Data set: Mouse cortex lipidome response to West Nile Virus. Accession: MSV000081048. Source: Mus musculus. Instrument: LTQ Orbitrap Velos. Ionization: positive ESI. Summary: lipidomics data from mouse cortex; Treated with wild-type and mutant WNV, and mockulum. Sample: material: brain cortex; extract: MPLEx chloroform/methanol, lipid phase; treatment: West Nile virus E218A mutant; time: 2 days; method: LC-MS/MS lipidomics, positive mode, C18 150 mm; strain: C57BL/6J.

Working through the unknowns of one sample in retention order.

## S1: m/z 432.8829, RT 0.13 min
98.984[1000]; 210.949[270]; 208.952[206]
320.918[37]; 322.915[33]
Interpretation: Reads as inorganic or metal-containing ion. Estimated probability 0.80.

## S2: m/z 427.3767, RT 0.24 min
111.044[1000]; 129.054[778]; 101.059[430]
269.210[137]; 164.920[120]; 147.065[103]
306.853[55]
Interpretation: Likely formula C26H50O4 ([M+H]+, ion C26H51O4+). Estimated probability 0.98.
Annotated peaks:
  101.059 C5H9O2+
  111.044 C6H7O2+
  129.054 C6H9O3+
  147.065 C6H11O4+
  269.210 C16H29O3+
Candidates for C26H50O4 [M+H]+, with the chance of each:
  bis(8-methylnonyl) hexanedioate, CC(C)CCCCCCCOC(=O)CCCCC(=O)OCCCCCCCC(C)C 0.21
  didecyl hexanedioate, CCCCCCCCCCOC(=O)CCCCC(=O)OCCCCCCCCCC 0.08
  bis(5-methyl-2-propan-2-ylhexyl) hexanedioate, CC(C)CCC(COC(=O)CCCCC(=O)OCC(CCC(C)C)C(C)C)C(C)C 0.03
  other 0.68

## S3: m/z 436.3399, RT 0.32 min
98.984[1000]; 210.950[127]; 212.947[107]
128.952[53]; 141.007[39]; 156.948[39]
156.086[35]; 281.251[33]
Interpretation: Best ion formula, uncertain: C26H46NO4+. This scan alone may not settle the call. Much of the strong signal is not assigned to this ion.

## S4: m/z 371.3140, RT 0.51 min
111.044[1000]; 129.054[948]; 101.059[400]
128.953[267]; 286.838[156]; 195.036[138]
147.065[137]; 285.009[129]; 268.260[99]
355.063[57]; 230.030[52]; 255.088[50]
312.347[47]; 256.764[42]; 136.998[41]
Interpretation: [M+H]+ of C22H42O4, probably Di(2-ethylhexyl) adipate, CCCCC(CC)COC(=O)CCCCC(=O)OCC(CC)CCCC. This scan alone may not settle the call. Estimated probability 0.70.
Annotated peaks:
  101.059 C5H9O2+
  111.044 C6H7O2+
  129.054 C6H9O3+
  147.065 C6H11O4+
Candidates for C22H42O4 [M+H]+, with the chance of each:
  Di(2-ethylhexyl) adipate, CCCCC(CC)COC(=O)CCCCC(=O)OCC(CC)CCCC 0.70
  Dioctyl adipate, CCCCCCCCOC(=O)CCCCC(=O)OCCCCCCCC 0.06
  other 0.24

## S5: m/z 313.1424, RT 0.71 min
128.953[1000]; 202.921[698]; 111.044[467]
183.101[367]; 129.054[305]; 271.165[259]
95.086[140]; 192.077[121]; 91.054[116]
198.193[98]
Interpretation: Best ion formula, uncertain: C19H21O4+. This scan alone may not settle the call.

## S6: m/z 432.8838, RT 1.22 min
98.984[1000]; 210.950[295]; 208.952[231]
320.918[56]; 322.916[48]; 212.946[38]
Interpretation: Reads as inorganic or metal-containing ion. Estimated probability 0.80.

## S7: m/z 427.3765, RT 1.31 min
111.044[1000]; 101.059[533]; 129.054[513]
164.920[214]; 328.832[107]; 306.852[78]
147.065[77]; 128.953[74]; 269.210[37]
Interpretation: Best ion formula, uncertain: C26H51O4+. This ion alone may not settle the call. Estimated probability 0.52.
Annotated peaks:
  101.059 C5H9O2+
  111.044 C6H7O2+
  129.054 C6H9O3+
  147.065 C6H11O4+

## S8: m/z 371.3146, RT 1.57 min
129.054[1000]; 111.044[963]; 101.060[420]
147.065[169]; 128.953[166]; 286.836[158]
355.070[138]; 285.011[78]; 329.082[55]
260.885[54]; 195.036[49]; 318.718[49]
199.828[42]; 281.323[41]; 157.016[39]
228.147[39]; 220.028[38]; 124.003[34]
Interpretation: Tentatively Di(2-ethylhexyl) adipate, CCCCC(CC)COC(=O)CCCCC(=O)OCC(CC)CCCC (C22H42O4, [M+H]+). This scan alone may not settle the call. Estimated probability 0.52.
Annotated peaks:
  101.060 C5H9O2+
  111.044 C6H7O2+
  129.054 C6H9O3+
  147.065 C6H11O4+
Candidates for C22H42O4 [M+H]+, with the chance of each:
  Di(2-ethylhexyl) adipate, CCCCC(CC)COC(=O)CCCCC(=O)OCC(CC)CCCC 0.52
  Dioctyl adipate, CCCCCCCCOC(=O)CCCCC(=O)OCCCCCCCC 0.09
  other 0.39

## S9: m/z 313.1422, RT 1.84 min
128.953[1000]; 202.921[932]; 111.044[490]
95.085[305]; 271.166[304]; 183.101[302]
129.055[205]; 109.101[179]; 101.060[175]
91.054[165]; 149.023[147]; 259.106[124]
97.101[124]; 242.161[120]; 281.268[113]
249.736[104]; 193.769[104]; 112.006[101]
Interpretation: Best ion formula, uncertain: C19H21O4+. This scan alone may not settle the call.

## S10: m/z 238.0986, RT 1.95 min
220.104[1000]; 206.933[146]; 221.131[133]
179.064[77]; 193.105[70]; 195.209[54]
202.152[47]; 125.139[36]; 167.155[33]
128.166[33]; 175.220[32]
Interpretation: Ion formula C13H17ClNO+; adduct and structure open. This scan alone may not settle the call. Much of the strong signal is not assigned to this ion.

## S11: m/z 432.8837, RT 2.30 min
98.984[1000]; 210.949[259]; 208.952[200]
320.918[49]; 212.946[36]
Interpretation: Reads as inorganic or metal-containing ion. Estimated probability 0.80.

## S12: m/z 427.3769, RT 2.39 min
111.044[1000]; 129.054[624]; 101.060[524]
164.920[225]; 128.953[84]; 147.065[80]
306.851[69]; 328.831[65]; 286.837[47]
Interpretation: Likely formula C26H50O4 ([M+H]+, ion C26H51O4+). Estimated probability 0.97.
Annotated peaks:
  101.060 C5H9O2+
  111.044 C6H7O2+
  129.054 C6H9O3+
  147.065 C6H11O4+
Candidates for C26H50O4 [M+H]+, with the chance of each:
  bis(8-methylnonyl) hexanedioate, CC(C)CCCCCCCOC(=O)CCCCC(=O)OCCCCCCCC(C)C 0.21
  didecyl hexanedioate, CCCCCCCCCCOC(=O)CCCCC(=O)OCCCCCCCCCC 0.08
  bis(5-methyl-2-propan-2-ylhexyl) hexanedioate, CC(C)CCC(COC(=O)CCCCC(=O)OCC(CCC(C)C)C(C)C)C(C)C 0.03
  other 0.68

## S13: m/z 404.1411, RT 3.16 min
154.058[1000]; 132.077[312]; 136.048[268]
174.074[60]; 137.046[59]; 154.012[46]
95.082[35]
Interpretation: Formula: undetermined. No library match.

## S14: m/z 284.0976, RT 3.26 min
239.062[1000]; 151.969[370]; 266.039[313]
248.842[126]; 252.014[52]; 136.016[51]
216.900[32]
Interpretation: Ion formula C10H14N5O5+; adduct and structure open. This scan alone may not settle the call. Much of the strong signal is not assigned to this ion.

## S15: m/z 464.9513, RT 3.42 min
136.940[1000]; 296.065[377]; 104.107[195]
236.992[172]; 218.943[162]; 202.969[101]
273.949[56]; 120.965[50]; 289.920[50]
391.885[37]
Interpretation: Reads as inorganic or metal-containing ion. Estimated probability 0.80.

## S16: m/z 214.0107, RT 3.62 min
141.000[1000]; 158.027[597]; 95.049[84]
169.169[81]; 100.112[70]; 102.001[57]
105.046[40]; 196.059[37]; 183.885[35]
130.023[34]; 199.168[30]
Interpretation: Formula: undetermined. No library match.

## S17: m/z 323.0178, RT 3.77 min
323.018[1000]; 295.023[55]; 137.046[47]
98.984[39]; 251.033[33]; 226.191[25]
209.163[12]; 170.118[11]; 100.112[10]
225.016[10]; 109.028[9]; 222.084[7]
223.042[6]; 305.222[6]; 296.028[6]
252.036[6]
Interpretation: Neutral losses: CO to 295.023. Fragments with one fitting formula: 137.046 C5H5N4O+, 100.112 C6H14N+. Formula: undetermined. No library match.

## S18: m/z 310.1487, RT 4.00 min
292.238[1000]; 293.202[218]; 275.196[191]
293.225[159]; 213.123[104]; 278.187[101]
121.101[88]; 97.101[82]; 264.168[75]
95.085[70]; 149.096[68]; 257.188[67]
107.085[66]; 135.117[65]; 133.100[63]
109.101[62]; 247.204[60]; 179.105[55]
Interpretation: Fragments with one fitting formula: 149.096 C10H13O+, 135.117 C10H15+, 121.101 C9H13+, 109.101 C8H13+, 107.085 C8H11+, 97.101 C7H13+, 95.085 C7H11+. Formula: undetermined. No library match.

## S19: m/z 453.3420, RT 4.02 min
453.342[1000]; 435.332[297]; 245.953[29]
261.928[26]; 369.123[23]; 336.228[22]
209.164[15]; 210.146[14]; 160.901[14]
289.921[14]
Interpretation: Tentatively O=C1CCCCC(=O)NCCCCCCNC(=O)CCCCC(=O)NCCCCCCN1 (C24H44N4O4, [M+H]+). This scan alone may not settle the call. Estimated probability 0.58.
Annotated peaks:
  209.164 C12H21N2O+
  336.228 C18H30N3O3+
  435.332 C24H43N4O3+
  453.342 precursor
Candidates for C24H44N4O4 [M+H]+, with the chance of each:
  O=C1CCCCC(=O)NCCCCCCNC(=O)CCCCC(=O)NCCCCCCN1 0.58
  O=C1CCCCCNC(=O)CCCCCNC(=O)CCCCCNC(=O)CCCCCN1 0.07
  other 0.35

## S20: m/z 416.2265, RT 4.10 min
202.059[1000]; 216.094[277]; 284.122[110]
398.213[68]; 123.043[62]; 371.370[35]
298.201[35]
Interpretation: Ion formula C20H34NO8+; adduct and structure open. This scan alone may not settle the call. Much of the strong signal is not assigned to this ion.

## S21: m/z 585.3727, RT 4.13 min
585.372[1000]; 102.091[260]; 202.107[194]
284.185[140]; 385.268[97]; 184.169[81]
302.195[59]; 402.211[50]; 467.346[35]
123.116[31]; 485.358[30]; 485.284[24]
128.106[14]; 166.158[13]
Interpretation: Likely formula C30H52N2O9 ([M+H]+, ion C30H53N2O9+). Estimated probability 0.72.
Annotated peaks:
  102.091 C5H12NO+
  123.116 C9H15+
  128.106 C7H14NO+
  166.158 C11H20N+
  184.169 C11H22NO+
  202.107 C9H16NO4+
  284.185 C15H26NO4+
  302.195 C15H28NO5+
  385.268 C20H37N2O5+
  402.211 C19H32NO8+
  467.346 C26H47N2O5+
  485.284 C24H41N2O8+
  485.358 C26H49N2O6+
  585.372 precursor

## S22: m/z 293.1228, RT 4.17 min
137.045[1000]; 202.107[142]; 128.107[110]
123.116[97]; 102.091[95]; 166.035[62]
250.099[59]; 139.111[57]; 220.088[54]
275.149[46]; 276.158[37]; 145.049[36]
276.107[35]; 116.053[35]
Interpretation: Fragments with one fitting formula: 137.045 C5H5N4O+, 102.091 C5H12NO+. Tentative formulas, best first: C13H17N4O4+ (59% of fragment height). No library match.

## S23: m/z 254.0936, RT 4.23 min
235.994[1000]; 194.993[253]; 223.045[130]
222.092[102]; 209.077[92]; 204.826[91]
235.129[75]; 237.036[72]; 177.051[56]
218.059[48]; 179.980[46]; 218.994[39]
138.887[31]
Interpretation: Ion formula C13H17ClNO2+; adduct and structure open. This scan alone may not settle the call. Much of the strong signal is not assigned to this ion.

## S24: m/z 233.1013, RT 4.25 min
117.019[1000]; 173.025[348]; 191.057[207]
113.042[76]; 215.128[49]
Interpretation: Likely formula C10H16O6 ([M+H]+, ion C10H17O6+). This scan alone may not settle the call. Estimated probability 0.79.
Annotated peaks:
  117.019 C4H5O4+
Candidates, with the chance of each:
  [5-(acetyloxymethyl)-1,4-dioxan-2-yl]methyl acetate, CC(=O)OCC1COC(COC(C)=O)CO1 as [M+H]+ 0.13
  [3-(3-acetyloxy-2-hydroxypropoxy)-2-hydroxypropyl] acetate, CC(=O)OCC(O)COCC(O)COC(C)=O as [M+H-H2O]+ 0.08
  [2-acetyloxy-3-(oxiran-2-ylmethoxy)propyl] acetate, CC(=O)OCC(COCC1CO1)OC(C)=O as [M+H]+ 0.03
  other 0.76

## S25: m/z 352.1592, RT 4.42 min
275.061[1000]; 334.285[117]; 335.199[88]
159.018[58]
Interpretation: Best ion formula, uncertain: C14H26NO9+. This scan alone may not settle the call. Much of the strong signal is not assigned to this ion.
